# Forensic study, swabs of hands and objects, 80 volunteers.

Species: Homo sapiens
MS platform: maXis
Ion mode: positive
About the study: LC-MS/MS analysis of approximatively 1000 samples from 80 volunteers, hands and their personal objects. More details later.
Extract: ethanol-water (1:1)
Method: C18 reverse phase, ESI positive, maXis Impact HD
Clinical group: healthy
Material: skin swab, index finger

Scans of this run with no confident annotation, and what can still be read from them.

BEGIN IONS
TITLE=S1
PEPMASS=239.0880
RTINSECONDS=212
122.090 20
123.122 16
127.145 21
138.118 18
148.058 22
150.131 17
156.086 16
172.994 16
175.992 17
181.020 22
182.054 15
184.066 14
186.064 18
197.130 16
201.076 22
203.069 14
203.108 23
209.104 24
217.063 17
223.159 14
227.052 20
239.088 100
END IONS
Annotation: Ion formula probably C10H16NaO5+. Another ion of the same compound would help confirm this. Much of the strong signal is not assigned to this ion.

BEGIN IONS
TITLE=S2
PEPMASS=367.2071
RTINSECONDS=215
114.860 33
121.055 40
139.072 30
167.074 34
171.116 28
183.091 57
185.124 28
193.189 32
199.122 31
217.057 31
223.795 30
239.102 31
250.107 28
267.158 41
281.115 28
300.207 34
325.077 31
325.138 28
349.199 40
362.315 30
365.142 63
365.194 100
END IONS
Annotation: Precursor loses H2O to 349.199. Small ions: 171.116 C13H15+.

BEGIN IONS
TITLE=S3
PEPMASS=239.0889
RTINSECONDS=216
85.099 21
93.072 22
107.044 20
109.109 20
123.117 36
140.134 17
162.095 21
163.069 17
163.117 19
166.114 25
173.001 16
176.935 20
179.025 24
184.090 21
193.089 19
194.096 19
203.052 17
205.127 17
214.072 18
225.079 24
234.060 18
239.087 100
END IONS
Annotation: Ion formula probably C10H16NaO5+. Another ion of the same compound would help confirm this. Much of the strong signal is not assigned to this ion.

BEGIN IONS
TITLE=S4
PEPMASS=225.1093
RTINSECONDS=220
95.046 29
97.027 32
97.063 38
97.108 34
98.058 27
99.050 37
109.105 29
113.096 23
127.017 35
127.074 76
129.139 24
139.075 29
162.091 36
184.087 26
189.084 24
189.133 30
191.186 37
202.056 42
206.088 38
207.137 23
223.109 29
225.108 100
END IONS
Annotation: Ion formula C10H18NaO4+; adduct and structure open. Another ion of the same compound would help confirm this. Much of the strong signal is not assigned to this ion.

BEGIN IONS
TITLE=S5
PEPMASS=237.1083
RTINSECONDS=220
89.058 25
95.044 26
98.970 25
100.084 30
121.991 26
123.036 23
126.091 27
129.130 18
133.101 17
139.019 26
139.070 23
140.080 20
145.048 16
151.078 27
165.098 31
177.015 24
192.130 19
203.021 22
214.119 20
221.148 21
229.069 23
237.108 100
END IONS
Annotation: Ion formula probably C11H18NaO4+. Another ion of the same compound would help confirm this. Much of the strong signal is not assigned to this ion.

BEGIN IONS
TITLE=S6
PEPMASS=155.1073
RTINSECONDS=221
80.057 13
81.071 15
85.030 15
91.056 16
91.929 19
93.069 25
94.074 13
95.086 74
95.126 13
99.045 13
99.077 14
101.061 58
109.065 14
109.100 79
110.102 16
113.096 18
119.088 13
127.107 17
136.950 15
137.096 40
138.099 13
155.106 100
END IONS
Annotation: Ion formula C9H15O2+; adduct and structure open. This scan alone may not settle the call.

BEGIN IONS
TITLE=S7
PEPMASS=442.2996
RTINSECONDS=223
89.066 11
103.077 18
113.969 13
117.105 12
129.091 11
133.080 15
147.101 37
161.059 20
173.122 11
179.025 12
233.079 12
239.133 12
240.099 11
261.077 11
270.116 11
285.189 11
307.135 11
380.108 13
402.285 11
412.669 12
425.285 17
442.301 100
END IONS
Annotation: Ion formula probably C20H44NO9+. Another ion of the same compound would help confirm this.

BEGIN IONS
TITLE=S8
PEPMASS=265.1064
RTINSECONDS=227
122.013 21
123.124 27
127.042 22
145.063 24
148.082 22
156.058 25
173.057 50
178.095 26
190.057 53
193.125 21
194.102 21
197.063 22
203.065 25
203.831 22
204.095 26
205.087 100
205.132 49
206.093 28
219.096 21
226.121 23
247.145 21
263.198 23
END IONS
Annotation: Ion formula C14H17O5+; adduct and structure open. Much of the strong signal is not assigned to this ion.

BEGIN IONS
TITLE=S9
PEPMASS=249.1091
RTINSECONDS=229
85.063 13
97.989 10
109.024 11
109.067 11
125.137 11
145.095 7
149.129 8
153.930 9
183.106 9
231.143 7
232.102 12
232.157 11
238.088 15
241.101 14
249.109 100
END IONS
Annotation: Ion formula probably C12H18NaO4+. This scan alone may not settle the call.

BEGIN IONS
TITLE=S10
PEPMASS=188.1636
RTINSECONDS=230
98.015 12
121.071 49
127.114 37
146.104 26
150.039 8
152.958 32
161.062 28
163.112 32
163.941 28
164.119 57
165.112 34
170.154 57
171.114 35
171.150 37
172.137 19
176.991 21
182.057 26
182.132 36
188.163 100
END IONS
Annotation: Ion formula probably C10H22NO2+. Much of the strong signal is not assigned to this ion.

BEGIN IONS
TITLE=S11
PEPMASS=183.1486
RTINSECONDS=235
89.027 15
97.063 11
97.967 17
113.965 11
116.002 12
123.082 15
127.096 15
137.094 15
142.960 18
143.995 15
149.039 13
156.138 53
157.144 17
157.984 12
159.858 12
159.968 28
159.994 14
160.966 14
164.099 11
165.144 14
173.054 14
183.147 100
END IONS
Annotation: Ion formula probably C10H19N2O+. Much of the strong signal is not assigned to this ion.

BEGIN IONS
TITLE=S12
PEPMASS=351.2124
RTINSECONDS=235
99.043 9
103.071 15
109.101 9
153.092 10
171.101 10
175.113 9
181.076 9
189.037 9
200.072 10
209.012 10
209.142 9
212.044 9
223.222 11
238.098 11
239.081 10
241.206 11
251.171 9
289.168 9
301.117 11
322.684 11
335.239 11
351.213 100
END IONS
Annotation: Ion formula probably C18H32NaO5+. Another ion of the same compound would help confirm this.

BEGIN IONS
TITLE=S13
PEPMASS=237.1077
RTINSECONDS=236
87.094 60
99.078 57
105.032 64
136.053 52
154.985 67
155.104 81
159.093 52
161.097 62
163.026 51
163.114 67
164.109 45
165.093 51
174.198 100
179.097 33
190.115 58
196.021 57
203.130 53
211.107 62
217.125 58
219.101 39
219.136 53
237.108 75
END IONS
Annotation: Ion formula probably C11H18NaO4+. Another ion of the same compound would help confirm this. Much of the strong signal is not assigned to this ion.

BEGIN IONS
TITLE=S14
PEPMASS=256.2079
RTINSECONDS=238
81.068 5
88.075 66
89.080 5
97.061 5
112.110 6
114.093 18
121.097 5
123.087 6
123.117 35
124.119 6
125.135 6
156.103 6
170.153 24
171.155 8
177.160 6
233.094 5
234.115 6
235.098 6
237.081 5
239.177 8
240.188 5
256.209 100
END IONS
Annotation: Small ions: 123.117 C9H15+.

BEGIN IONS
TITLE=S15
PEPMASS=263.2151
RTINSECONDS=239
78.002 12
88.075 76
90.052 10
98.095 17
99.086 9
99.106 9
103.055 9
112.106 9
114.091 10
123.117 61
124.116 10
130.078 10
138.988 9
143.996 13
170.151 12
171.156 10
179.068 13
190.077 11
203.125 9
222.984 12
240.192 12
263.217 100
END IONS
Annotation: Small ions: 88.075 C4H10NO+.

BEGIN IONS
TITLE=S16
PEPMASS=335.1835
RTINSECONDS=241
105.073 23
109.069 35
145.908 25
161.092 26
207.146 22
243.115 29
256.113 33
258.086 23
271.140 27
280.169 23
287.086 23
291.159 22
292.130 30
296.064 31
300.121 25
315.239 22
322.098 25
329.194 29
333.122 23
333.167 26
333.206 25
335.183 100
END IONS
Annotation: Ion formula probably C17H28NaO5+. Another ion of the same compound would help confirm this. Much of the strong signal is not assigned to this ion.

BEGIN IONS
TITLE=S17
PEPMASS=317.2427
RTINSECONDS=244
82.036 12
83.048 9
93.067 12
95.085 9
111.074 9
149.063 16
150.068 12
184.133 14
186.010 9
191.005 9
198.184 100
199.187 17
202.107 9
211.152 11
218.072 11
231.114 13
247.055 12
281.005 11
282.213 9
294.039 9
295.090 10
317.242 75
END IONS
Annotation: Ranked ion formulas (unconfirmed): C16H33N2O4+ (40% of fragment height). Small ions: 95.085 C7H11+.

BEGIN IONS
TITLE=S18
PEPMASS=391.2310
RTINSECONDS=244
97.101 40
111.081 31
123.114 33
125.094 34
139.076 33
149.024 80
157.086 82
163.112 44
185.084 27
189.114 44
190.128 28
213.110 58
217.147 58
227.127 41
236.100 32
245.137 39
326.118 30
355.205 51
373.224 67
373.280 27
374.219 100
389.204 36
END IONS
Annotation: Ion formula probably C20H33F2O5+. This scan alone may not settle the call.

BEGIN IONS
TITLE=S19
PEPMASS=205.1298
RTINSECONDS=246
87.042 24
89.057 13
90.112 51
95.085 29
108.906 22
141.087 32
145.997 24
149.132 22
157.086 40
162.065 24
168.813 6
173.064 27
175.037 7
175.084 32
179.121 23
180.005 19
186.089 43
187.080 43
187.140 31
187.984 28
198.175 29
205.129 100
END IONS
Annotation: Small ions: 95.085 C7H11+.

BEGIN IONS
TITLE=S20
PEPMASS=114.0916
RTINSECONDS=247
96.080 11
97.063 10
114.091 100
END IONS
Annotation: C6H12NO+; most likely C6H11NO as [M+H]+. No structure assigned. This scan alone may not settle the call.
Peaks:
  114.091: precursor
  96.080: C6H10N+ (loss of H2O)

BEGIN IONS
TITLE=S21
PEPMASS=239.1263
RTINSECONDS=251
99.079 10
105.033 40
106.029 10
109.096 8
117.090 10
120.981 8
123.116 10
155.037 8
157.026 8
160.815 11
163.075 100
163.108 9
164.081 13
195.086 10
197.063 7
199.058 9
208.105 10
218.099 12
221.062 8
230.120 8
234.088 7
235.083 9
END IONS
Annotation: C13H19O4+; most likely C13H18O4 as [M+H]+. No structure assigned. Likely class: Benzene and substituted derivatives.
Structure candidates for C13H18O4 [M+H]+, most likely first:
  38% 1-(2-hydroxypropoxy)propan-2-yl benzoate, CC(O)COCC(C)OC(=O)c1ccccc1
  11% 1-(1-hydroxypropan-2-yloxy)propan-2-yl benzoate, CC(CO)OCC(C)OC(=O)c1ccccc1
  51% not listed
Peaks:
  163.075: C10H11O2+ (loss of C3H8O2)
  123.116: C9H15+
  117.090: C6H13O2+
  105.033: C7H5O+

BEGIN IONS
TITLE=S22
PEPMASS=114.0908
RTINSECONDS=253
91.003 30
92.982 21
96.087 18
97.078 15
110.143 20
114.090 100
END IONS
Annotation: Ion formula probably C6H12NO+.
